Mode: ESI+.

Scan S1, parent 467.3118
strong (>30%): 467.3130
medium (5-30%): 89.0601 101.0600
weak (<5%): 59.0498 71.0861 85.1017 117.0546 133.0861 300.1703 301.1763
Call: Formula candidates: C25H43N2O6+ (score 0.81, explains 90%); C23H48O7P+ (score 0.15, explains 91%). If right, neutral C25H42N2O6, [M+H]+. Under C25H43N2O6+: fragment formulas: 301.1763 C14H25N2O5+, 101.0600 C5H9O2+, 85.1017 C6H13+, 71.0861 C5H11+, 59.0498 C3H7O+. Elutes at 783 s.

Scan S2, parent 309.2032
strong (>30%): 309.2032 [C16H30NaO4+ precursor]
medium (5-30%): 59.0499 [C3H7O+] 181.0856 221.1508
weak (<5%): 57.0340 [C3H5O+] 57.0705 69.0706 89.0598 101.0601 107.0494 [C7H7O+] 111.0420 [C4H8NaO2+] 111.1169 [C8H15+] 117.0913 [C6H13O2+] 149.0600 277.2134 294.8348
Call: Tentatively 2,2,4-Trimethyl-1,3-pentadienol diisobutyrate, CC(C)C(=O)OCC(C)(C)C(OC(=O)C(C)C)C(C)C (C16H30O4, [M+Na]+). Elutes at 798 s.
Possible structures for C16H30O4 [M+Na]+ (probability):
2,2,4-Trimethyl-1,3-pentadienol diisobutyrate, CC(C)C(=O)OCC(C)(C)C(OC(=O)C(C)C)C(C)C, p=0.52
something else, p=0.48

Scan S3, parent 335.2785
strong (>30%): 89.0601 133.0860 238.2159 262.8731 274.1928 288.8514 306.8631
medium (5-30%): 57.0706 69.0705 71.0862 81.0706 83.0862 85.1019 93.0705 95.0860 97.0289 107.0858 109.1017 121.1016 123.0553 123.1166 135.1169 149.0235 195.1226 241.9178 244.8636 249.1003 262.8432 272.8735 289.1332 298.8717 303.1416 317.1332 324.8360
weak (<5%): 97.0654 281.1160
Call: Ion formula probably C18H39O5+. Elutes at 780 s.

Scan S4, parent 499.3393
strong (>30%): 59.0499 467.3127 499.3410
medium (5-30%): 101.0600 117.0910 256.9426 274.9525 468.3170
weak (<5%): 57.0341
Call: Likely formula C29H48O5 ([M+Na]+, ion C29H48NaO5+). Elutes at 781 s.

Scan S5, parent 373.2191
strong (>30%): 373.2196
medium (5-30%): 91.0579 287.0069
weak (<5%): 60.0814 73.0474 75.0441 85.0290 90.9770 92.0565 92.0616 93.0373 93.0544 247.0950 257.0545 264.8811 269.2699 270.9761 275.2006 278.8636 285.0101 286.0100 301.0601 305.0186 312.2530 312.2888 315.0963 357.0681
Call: Small ions: 93.0544 C3H9O3+, 85.0290 C4H5O2+. Elutes at 799 s.

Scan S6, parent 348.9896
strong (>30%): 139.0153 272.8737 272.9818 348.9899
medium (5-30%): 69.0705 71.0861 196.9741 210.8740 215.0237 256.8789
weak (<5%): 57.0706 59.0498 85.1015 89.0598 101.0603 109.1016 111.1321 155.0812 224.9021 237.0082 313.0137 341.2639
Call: The ion is C9H18Cl3NaO4P+. Elutes at 799 s.

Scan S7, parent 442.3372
strong (>30%): 59.0499 [C3H7O+] 117.0912 [C6H13O2+]
medium (5-30%): 139.0156 175.1328 [C9H19O3+] 425.3064
weak (<5%): 57.0343 57.0708 69.0705 81.0705 89.0604 98.9845 99.0811 107.0861 121.1011 123.1172 147.1171 165.1275 407.2978
Call: Likely PPG (7), CC(O)COC(C)COC(C)COC(C)COC(C)COC(C)COC(C)CO (C21H44O8, [M+NH4]+). Elutes at 775 s.
Possible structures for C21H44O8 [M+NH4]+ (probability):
PPG (7), CC(O)COC(C)COC(C)COC(C)COC(C)COC(C)COC(C)CO, p=0.82
CC(O)COCC(C)OCC(C)OCC(C)OCC(C)OCC(C)OCC(C)O, p=0.03
something else, p=0.15

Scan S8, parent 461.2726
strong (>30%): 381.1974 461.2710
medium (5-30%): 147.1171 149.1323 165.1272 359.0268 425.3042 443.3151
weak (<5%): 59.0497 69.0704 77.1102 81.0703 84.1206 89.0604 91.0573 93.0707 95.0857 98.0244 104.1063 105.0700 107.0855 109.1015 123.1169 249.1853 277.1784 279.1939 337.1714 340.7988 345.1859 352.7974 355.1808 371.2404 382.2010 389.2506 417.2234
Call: Ion formula probably C21H42NaO9+. The call may need more than this one scan. Elutes at 794 s.

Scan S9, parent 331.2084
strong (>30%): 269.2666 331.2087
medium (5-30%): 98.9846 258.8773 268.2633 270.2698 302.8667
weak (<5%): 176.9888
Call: The ion is C15H32NaO6+. This ion alone may not settle the call. Much of the strong signal is not assigned to this ion. Elutes at 772 s.

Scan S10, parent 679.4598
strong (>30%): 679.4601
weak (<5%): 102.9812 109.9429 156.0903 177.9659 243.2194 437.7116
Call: The ion is C33H68NaO12+. This ion alone may not settle the call. Elutes at 771 s.

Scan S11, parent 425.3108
strong (>30%): 59.0500 [C3H7O+]
medium (5-30%): 57.0343 [C3H5O+] 101.0601 [C5H9O2+] 117.0912 [C6H13O2+] 283.2264 284.2297 365.1939
weak (<5%): 67.0009 89.0601 99.0809 111.1171 115.0757 175.1334 266.2481
Call: Likely PPG (7), CC(O)COC(C)COC(C)COC(C)COC(C)COC(C)COC(C)CO (C21H44O8, [M+H]+). Elutes at 772 s.
Possible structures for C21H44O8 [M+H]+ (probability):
PPG (7), CC(O)COC(C)COC(C)COC(C)COC(C)COC(C)COC(C)CO, p=0.71
something else, p=0.29

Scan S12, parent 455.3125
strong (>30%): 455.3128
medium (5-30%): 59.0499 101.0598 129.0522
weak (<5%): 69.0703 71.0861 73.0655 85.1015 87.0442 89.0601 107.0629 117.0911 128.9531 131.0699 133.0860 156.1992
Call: Small ions: 133.0860 C6H13O3+, 117.0911 C6H13O2+, 101.0598 C5H9O2+, 89.0601 C4H9O2+, 87.0442 C4H7O2+, 85.1015 C6H13+, 73.0655 C4H9O+, 71.0861 C5H11+, 69.0703 C5H9+, 59.0499 C3H7O+. Formula candidates: C27H44NaO4+ (score 0.14, explains 82%). Elutes at 794 s.

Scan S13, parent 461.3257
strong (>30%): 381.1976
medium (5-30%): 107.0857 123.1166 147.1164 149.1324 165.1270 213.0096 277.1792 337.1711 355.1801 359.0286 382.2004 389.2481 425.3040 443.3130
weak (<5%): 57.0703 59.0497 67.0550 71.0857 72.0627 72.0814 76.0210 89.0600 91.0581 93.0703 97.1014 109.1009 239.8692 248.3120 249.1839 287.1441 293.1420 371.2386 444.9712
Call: Ion formula probably C28H45O5+. Elutes at 799 s.

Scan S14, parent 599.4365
strong (>30%): 59.0499 [C3H7O+]
medium (5-30%): 57.0343 [C3H5O+] 101.0601 [C5H9O2+] 117.0910 [C6H13O2+]
weak (<5%): 60.0531 89.0604 104.8459 133.0857 166.1001
Call: Tentatively CC(O)COC(C)COC(C)COC(C)COC(C)COCC(C)OCC(C)OCC(C)OCC(C)OCC(C)O or a related isomer (C30H62O11, [M+H]+). Likely class: Organooxygen compounds. Elutes at 764 s.
Possible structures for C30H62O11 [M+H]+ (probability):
PPG (10), CC(O)COC(C)COC(C)COC(C)COC(C)COC(C)COC(C)COC(C)COC(C)COC(C)CO, p=0.30
CC(O)COC(C)COC(C)COC(C)COC(C)COCC(C)OCC(C)OCC(C)OCC(C)OCC(C)O, p=0.13
something else, p=0.57

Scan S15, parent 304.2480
strong (>30%): 111.1171 [C8H15+]
medium (5-30%): 69.0706 [C5H9+] 199.1692 [C12H23O2+] 241.2355 242.2386 259.8589 290.8399
weak (<5%): 71.0498 112.1203 233.8799 240.2318 243.2416 254.8814 260.8760 277.8694
Call: Tentatively 2,2,4-Trimethyl-1,3-pentadienol diisobutyrate, CC(C)C(=O)OCC(C)(C)C(OC(=O)C(C)C)C(C)C (C16H30O4, [M+NH4]+). Elutes at 782 s.
Possible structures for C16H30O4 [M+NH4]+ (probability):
2,2,4-Trimethyl-1,3-pentadienol diisobutyrate, CC(C)C(=O)OCC(C)(C)C(OC(=O)C(C)C)C(C)C, p=0.69
(3-butanoyloxy-2,2,4-trimethylpentyl) butanoate, CCCC(=O)OCC(C)(C)C(OC(=O)CCC)C(C)C, p=0.05
something else, p=0.26

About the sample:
Species: Bathymodiolus azoricus
Instrument: Q Exactive
Preparation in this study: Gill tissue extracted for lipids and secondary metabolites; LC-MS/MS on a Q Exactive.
Material: gill tissue
Project: Bathymodiolus comp
